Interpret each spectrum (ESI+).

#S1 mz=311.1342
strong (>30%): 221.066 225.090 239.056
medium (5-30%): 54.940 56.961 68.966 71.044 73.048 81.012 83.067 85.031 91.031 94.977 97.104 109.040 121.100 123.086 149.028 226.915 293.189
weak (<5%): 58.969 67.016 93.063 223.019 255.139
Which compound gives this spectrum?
Likely siloxane background ion. A better scan would help confirm this. (p = 0.93). Observed at 28.9 min.

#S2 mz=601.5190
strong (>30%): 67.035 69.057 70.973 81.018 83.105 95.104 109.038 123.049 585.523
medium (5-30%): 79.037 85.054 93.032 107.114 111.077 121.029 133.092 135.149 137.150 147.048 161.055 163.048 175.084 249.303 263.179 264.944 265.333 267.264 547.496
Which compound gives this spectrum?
The ion is C39H69O4+. A better scan would help confirm this. Some main peaks are unassigned, so the spectrum may be mixed. Observed at 28.9 min.

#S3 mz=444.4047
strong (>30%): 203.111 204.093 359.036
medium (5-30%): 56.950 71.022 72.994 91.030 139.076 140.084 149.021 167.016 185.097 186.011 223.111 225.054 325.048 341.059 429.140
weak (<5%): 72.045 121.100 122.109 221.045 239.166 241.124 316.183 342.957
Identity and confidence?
Best ion formula, uncertain: C26H54NO4+. A better scan would help confirm this. Some main peaks are unassigned, so the spectrum may be mixed. Observed at 28.9 min.

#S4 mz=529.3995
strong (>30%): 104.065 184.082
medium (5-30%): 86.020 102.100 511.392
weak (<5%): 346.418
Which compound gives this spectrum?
Best ion formula, uncertain: C32H53N2O4+. Some main peaks are unassigned, so the spectrum may be mixed. Observed at 28.9 min.

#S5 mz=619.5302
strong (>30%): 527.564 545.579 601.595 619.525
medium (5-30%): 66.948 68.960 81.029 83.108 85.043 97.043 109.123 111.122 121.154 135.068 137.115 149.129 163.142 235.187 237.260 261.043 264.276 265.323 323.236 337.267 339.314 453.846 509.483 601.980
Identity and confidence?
Best ion formula, uncertain: C39H71O5+. Some main peaks are unassigned, so the spectrum may be mixed. Observed at 28.9 min.

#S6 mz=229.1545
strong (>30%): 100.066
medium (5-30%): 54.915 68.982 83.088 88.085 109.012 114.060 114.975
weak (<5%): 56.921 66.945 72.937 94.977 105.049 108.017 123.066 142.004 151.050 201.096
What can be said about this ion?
Best ion formula, uncertain: C11H21N2O3+. A better scan would help confirm this. Some main peaks are unassigned, so the spectrum may be mixed. Observed at 28.9 min.

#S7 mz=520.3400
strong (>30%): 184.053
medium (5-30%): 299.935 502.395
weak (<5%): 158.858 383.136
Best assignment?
Best ion formula, uncertain: C26H51NO7P+. A better scan would help confirm this. Observed at 28.9 min.

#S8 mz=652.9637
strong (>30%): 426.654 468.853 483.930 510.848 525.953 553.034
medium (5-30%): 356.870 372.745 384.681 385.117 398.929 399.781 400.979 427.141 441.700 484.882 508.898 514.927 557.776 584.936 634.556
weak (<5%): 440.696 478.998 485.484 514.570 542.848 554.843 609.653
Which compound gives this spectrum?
Likely inorganic or metal-containing ion. (p = 0.65). Observed at 28.9 min.

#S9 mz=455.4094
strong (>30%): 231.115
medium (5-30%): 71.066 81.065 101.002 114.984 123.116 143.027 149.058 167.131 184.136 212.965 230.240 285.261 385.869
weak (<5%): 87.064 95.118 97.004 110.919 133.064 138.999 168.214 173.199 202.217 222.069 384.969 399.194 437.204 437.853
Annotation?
Best ion formula, uncertain: C28H55O4+. Observed at 28.9 min.

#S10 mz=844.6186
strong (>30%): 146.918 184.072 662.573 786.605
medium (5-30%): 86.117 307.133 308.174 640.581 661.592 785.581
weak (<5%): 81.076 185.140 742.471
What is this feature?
Best ion formula, uncertain: C48H88NNaO7P+. A better scan would help confirm this. Some main peaks are unassigned, so the spectrum may be mixed. Observed at 28.9 min.

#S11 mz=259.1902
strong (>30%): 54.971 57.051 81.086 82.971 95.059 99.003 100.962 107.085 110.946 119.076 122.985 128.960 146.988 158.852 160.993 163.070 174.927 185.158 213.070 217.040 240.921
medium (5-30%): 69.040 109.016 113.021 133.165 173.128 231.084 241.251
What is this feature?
No confident match or formula. Observed at 28.9 min.

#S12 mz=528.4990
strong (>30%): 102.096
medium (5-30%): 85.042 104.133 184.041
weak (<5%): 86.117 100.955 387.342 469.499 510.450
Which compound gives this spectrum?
Best ion formula, uncertain: C32H66NO4+. Some main peaks are unassigned, so the spectrum may be mixed. Observed at 28.9 min.

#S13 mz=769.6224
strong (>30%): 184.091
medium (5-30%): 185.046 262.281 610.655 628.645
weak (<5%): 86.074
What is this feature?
Best ion formula, uncertain: C44H86N2O6P+. A better scan would help confirm this. Some main peaks are unassigned, so the spectrum may be mixed. Observed at 28.9 min.

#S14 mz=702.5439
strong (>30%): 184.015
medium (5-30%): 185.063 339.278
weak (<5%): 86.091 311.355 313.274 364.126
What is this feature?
Best ion formula, uncertain: C39H77NO7P+. Observed at 28.9 min.
Assigned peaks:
  184.015: C7H7NO3P+

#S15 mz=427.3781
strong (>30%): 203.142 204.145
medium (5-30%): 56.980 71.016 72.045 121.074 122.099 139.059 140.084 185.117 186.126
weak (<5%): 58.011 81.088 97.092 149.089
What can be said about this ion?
Best ion formula, uncertain: C26H51O4+. Observed at 28.9 min.

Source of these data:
Organism or sample type: Homo sapiens
Instrument: Orbitrap Eclipse
Sample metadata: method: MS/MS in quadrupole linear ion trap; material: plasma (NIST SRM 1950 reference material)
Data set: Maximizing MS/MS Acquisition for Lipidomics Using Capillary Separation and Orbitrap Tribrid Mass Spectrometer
